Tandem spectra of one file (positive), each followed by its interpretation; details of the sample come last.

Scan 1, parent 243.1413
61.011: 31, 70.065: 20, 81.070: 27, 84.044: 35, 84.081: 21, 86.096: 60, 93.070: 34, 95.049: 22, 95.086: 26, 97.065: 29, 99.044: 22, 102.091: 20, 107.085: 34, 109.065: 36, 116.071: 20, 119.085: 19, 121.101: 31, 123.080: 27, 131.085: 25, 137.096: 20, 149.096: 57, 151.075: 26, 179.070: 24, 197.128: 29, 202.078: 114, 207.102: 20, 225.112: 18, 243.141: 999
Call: Small ions: 116.071 C5H10NO2+, 109.065 C7H9O+, 107.085 C8H11+, 102.091 C5H12NO+, 99.044 C5H7O2+, 97.065 C6H9O+, 95.086 C7H11+, 95.049 C6H7O+, 93.070 C7H9+, 86.096 C5H12N+, 84.081 C5H10N+, 81.070 C6H9+, 70.065 C4H8N+. No formula scored well. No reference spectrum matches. Eluted at 2.7 min.

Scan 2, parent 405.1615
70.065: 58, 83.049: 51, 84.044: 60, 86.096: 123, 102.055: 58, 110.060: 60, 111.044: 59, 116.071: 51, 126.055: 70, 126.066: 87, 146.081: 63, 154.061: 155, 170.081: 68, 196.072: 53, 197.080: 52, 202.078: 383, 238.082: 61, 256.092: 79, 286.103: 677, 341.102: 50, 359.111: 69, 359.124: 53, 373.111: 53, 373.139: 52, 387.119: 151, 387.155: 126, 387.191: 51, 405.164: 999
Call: Small ions: 170.081 C8H12NO3+, 154.061 C6H8N3O2+, 146.081 C6H12NO3+, 126.066 C5H8N3O+, 126.055 C6H8NO2+, 116.071 C5H10NO2+, 111.044 C6H7O2+, 110.060 C6H8NO+, 102.055 C4H8NO2+, 86.096 C5H12N+, 84.044 C4H6NO+, 83.049 C5H7O+, 70.065 C4H8N+. No formula scored well. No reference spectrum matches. Eluted at 2.7 min.

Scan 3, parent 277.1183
86.096: 31 (C5H12N+), 115.039: 41 (C5H7O3+), 120.081: 21 (C8H10N+), 123.080: 17, 124.076: 35 (C7H10NO+), 136.076: 21 (C8H10NO+), 148.039: 26 (C8H6NO2+), 161.096: 21 (C11H13O+), 179.107: 21 (C11H15O2+ (loss of C3H2N2O2)), 189.091: 19 (C12H13O2+ (loss of C2H4N2O2)), 202.078: 80, 203.081: 23, 203.107: 26 (C13H15O2+ (loss of CH2N2O2)), 217.086: 23 (C13H13O3+ (loss of CH4N2O)), 217.097: 24 (C12H13N2O2+ (loss of C2H4O2)), 231.102: 27, 231.113: 33 (C13H15N2O2+ (loss of CH2O2)), 231.149: 45, 232.097: 21 (C13H14NO3+ (loss of CH3NO)), 233.128: 17 (C13H17N2O2+ (loss of CO2)), 245.092: 27 (C13H13N2O3+ (loss of CH4O)), 245.128: 68, 249.123: 19 (C13H17N2O3+ (loss of CO)), 259.108: 92 (C14H15N2O3+ (loss of H2O)), 259.144: 189, 260.092: 24 (C14H14NO4+ (loss of NH3)), 260.128: 18, 277.118: 999 (precursor)
Call: The ion is C14H17N2O4+. Eluted at 2.8 min.

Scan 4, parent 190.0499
119.085: 18, 134.096: 16, 138.986: 38, 139.982: 54, 144.044: 21, 148.076: 23, 162.055: 781 (C9H8NO2+ (loss of CO)), 162.091: 78, 162.128: 27, 166.981: 68, 167.977: 95, 172.112: 17, 190.050: 999 (precursor)
Call: Likely formula C10H7NO3 ([M+H]+, ion C10H8NO3+). A better scan would help confirm this. Eluted at 2.8 min.
Structure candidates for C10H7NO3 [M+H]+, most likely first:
- Kynurenic acid, O=C(O)c1cc(=O)c2ccccc2[nH]1 (39%)
- (8-hydroxyquinolin-2-yl) formate, O=COc1ccc2cccc(O)c2n1 (6%)
- not listed (55%)

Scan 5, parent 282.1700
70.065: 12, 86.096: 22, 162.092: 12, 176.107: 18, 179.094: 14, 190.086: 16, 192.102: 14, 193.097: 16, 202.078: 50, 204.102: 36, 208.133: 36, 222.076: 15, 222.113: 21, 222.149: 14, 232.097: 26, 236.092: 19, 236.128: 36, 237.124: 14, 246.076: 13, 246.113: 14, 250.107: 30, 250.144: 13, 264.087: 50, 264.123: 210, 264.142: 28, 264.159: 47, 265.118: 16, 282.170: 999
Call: Likely formula C15H23NO4 ([M+H]+, ion C15H24NO4+). Eluted at 2.8 min.

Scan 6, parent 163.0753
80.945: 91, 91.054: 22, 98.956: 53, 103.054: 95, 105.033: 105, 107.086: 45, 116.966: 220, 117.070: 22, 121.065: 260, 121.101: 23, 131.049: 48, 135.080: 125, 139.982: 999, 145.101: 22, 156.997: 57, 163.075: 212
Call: The ion is C10H11O2+. A better scan would help confirm this. Eluted at 2.8 min.

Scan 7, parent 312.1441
86.096: 92 (C5H12N+), 136.076: 77 (C8H10NO+), 175.112: 68 (C12H15O+), 177.091: 67 (C11H13O2+), 202.078: 212, 203.107: 107 (C13H15O2+), 205.122: 322 (C13H17O2+), 220.097: 128 (C12H14NO3+ (loss of C3H8O3)), 234.112: 73 (C13H16NO3+ (loss of C2H6O3)), 238.144: 125 (C13H20NO3+ (loss of C2H2O3)), 248.092: 148 (C13H14NO4+ (loss of C2H8O2)), 248.128: 86 (C14H18NO3+ (loss of CH2O2 + H2O)), 252.087: 97 (C12H14NO5+ (loss of C3H8O)), 252.123: 83 (C13H18NO4+ (loss of C2H4O2)), 262.108: 89 (C14H16NO4+ (loss of CH6O2)), 266.102: 183 (C13H16NO5+ (loss of C2H6O)), 266.139: 146 (C14H20NO4+ (loss of CH2O2)), 267.134: 69, 276.086: 83, 276.123: 100 (C15H18NO4+ (loss of 2 H2O)), 280.082: 72, 280.118: 111 (C14H18NO5+ (loss of CH4O)), 294.097: 333, 294.134: 324 (C15H20NO5+ (loss of H2O)), 294.154: 82, 294.170: 143, 295.129: 96, 312.145: 999 (precursor)
Call: Likely formula C15H21NO6 ([M+H]+, ion C15H22NO6+). Eluted at 2.8 min.
Structure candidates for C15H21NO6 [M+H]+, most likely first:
- Domoic acid, CC(=CC=CC(C)C(=O)O)C1CNC(C(=O)O)C1CC(=O)O (38%)
- not listed (62%)

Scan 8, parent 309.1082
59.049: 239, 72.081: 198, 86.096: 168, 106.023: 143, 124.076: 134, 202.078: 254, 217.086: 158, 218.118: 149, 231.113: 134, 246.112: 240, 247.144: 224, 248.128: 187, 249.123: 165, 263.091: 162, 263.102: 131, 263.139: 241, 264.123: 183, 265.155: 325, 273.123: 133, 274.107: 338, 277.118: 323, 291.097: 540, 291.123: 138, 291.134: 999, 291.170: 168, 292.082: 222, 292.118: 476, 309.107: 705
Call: Tentative composition C14H17N2O6+. The call may need more than this one scan. Eluted at 2.9 min.

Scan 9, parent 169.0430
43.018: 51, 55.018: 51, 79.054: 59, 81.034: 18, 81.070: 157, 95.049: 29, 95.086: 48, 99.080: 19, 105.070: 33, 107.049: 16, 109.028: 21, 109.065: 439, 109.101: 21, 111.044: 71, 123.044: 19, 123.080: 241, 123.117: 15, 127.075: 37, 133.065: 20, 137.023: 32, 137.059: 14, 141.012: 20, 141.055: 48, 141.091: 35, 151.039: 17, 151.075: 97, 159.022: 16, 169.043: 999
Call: Small ions: 109.065 C7H9O+, 105.070 C8H9+, 95.049 C6H7O+, 81.070 C6H9+, 79.054 C6H7+, 55.018 C3H3O+, 43.018 C2H3O+. No formula scored well. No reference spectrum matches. Eluted at 2.9 min.

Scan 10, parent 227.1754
69.070: 33 (C5H9+), 84.081: 36 (C5H10N+), 86.096: 35 (C5H12N+), 93.070: 31 (C7H9+), 95.086: 33 (C7H11+), 96.081: 100 (C6H10N+), 107.085: 43 (C8H11+), 109.065: 53 (C7H9O+), 111.044: 35 (C6H7O2+), 121.065: 39 (C8H9O+), 121.101: 61, 123.080: 120, 135.080: 46 (C9H11O+ (loss of C3H12N2O)), 139.075: 33 (C8H11O2+ (loss of C4H12N2)), 149.096: 53 (C10H13O+ (loss of C2H10N2O)), 163.075: 39, 167.070: 67, 169.086: 51, 181.086: 58, 183.013: 45, 191.107: 36, 194.968: 111, 199.075: 33, 202.078: 87, 209.081: 42, 209.128: 34, 210.113: 36, 227.175: 999 (precursor)
Call: Tentative composition C12H23N2O2+. This ion alone may not settle the call. Eluted at 2.9 min.

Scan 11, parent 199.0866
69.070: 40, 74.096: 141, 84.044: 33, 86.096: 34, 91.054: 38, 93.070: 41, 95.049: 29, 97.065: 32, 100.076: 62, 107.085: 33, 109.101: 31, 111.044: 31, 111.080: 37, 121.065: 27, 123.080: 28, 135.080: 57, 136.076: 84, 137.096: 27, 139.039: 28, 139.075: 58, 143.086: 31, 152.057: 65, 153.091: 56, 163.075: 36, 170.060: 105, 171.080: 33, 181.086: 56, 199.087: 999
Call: Tentative composition C12H11N2O+. A better scan would help confirm this. Eluted at 2.9 min.

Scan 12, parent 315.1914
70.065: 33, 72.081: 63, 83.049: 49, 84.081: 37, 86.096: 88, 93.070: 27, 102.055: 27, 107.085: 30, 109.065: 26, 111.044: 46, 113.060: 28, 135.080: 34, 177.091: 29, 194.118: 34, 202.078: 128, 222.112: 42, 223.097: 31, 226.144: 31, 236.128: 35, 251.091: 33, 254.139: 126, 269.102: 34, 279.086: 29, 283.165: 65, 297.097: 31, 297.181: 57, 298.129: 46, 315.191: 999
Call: Losses from the precursor: H2O to 297.181, CH4O to 283.165. Small ions: 135.080 C9H11O+, 113.060 C6H9O2+, 111.044 C6H7O2+, 109.065 C7H9O+, 107.085 C8H11+, 102.055 C4H8NO2+, 93.070 C7H9+, 86.096 C5H12N+, 84.081 C5H10N+, 83.049 C5H7O+, 72.081 C4H10N+, 70.065 C4H8N+. No formula scored well. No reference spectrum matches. Eluted at 2.9 min.

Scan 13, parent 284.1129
60.044: 143 (C2H6NO+), 72.081: 37, 107.085: 87 (C8H11+), 136.043: 53, 148.942: 99, 151.075: 86 (C9H11O2+), 170.093: 45, 176.082: 126, 192.102: 172 (C11H14NO2+ (loss of C2H4O4)), 193.097: 64, 196.133: 82 (C11H18NO2+ (loss of C2O4)), 202.078: 124, 202.098: 81, 206.081: 36, 208.108: 63, 210.149: 42, 220.098: 80 (C12H14NO3+ (loss of CH2O2 + H2O)), 220.108: 354, 224.092: 49 (C11H14NO4+ (loss of C2H4O2)), 238.107: 231 (C12H16NO4+ (loss of CH2O2)), 248.092: 40, 252.087: 41 (C12H14NO5+ (loss of CH4O)), 252.134: 116, 266.102: 999 (C13H16NO5+ (loss of H2O)), 266.139: 67, 266.150: 156, 266.175: 91, 284.113: 477 (precursor)
Call: Likely formula C13H17NO6 ([M+H]+, ion C13H18NO6+). Eluted at 2.9 min.

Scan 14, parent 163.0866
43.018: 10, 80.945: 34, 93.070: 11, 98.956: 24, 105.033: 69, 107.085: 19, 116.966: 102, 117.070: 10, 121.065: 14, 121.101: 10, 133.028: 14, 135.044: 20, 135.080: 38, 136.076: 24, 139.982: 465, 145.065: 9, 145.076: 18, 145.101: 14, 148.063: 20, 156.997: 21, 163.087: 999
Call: Tentative composition C9H11N2O+. Eluted at 3.0 min.

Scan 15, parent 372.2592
70.065: 158, 84.044: 77, 84.081: 62, 86.096: 124, 89.060: 999 (C4H9O2+), 102.055: 64, 133.086: 783 (C6H13O3+), 177.112: 192 (C8H17O4+), 202.078: 865, 203.080: 127, 203.086: 74, 259.129: 63, 291.086: 119, 291.123: 94, 309.097: 122, 309.134: 63, 319.081: 81, 319.118: 133, 327.155: 76, 327.201: 680 (C14H31O8+ (loss of C2H7N)), 336.108: 71, 337.092: 179, 337.128: 100, 340.102: 75, 354.120: 133, 355.103: 107, 355.139: 70, 372.260: 125 (precursor)
Call: Likely formula C16H34O8 ([M+NH4]+, ion C16H38NO8+). Eluted at 3.0 min.

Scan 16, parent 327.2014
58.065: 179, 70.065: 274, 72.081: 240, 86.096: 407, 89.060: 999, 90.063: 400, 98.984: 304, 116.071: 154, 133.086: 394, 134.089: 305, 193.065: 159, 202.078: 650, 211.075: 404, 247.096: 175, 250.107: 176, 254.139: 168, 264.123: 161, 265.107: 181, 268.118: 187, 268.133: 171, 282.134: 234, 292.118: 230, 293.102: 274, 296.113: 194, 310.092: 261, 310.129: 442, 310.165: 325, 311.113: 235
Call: Small ions: 133.086 C6H13O3+, 116.071 C5H10NO2+, 89.060 C4H9O2+, 86.096 C5H12N+, 72.081 C4H10N+, 70.065 C4H8N+, 58.065 C3H8N+. No formula scored well. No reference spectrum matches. Eluted at 3.0 min.

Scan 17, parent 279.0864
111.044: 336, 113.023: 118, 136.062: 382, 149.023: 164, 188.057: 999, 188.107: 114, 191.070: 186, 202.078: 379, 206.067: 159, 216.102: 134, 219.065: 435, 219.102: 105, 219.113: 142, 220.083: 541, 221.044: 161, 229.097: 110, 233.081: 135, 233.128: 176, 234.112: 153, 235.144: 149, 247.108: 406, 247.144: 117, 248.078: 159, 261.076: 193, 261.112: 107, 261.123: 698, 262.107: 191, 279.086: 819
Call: Tentative composition C14H15O6+. Eluted at 3.0 min.

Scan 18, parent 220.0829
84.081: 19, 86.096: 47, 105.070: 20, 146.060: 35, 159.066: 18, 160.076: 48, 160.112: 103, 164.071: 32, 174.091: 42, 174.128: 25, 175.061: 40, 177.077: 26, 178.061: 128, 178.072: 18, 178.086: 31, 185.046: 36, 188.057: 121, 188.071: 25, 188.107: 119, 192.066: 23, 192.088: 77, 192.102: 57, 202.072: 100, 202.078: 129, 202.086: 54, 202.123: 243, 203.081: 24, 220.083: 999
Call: Tentative composition C9H10N5O2+. The call may need more than this one scan. Eluted at 3.0 min.

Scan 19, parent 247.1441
85.028: 115 (C4H5O2+), 86.032: 46, 86.096: 30 (C5H12N+), 99.044: 48 (C5H7O2+), 100.047: 28, 115.039: 23, 120.081: 23 (C8H10N+), 139.039: 25, 145.101: 16 (C11H13+), 159.080: 17 (C11H11O+ (loss of C3H8N2O)), 173.096: 18 (C12H13O+ (loss of C2H6N2O)), 174.091: 24 (C11H12NO+ (loss of C3H7NO)), 187.075: 17 (C12H11O2+ (loss of C2H8N2)), 187.087: 17 (C11H11N2O+ (loss of C3H8O)), 187.112: 20 (C13H15O+ (loss of CH4N2O)), 188.100: 27, 201.091: 18 (C13H13O2+ (loss of CH6N2)), 201.138: 21 (C13H17N2+ (loss of CH2O2)), 202.078: 59, 202.123: 22 (C13H16NO+ (loss of CH3NO)), 203.154: 19 (C13H19N2+ (loss of CO2)), 204.102: 21 (C12H14NO2+ (loss of C2H5N)), 218.118: 30 (C13H16NO2+ (loss of CH3N)), 219.149: 24 (C13H19N2O+ (loss of CO)), 229.097: 19, 229.133: 114 (C14H17N2O+ (loss of H2O)), 230.117: 18 (C14H16NO2+ (loss of NH3)), 247.144: 999 (precursor)
Call: Tentative composition C14H19N2O2+. Possibly formed in the source. Eluted at 3.0 min.

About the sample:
MS platform: Orbitrap Exploris 120
Preparation in this study: Positive mode LC-MS/MS on an Orbitrap Exploris 120, data-dependent MS2 acquisition.
Run details: material: marine dissolved organic matter; method: positive mode, MS2, Orbitrap Exploris 120
Dataset: DOM Interlab LCMS Study - Lab 19
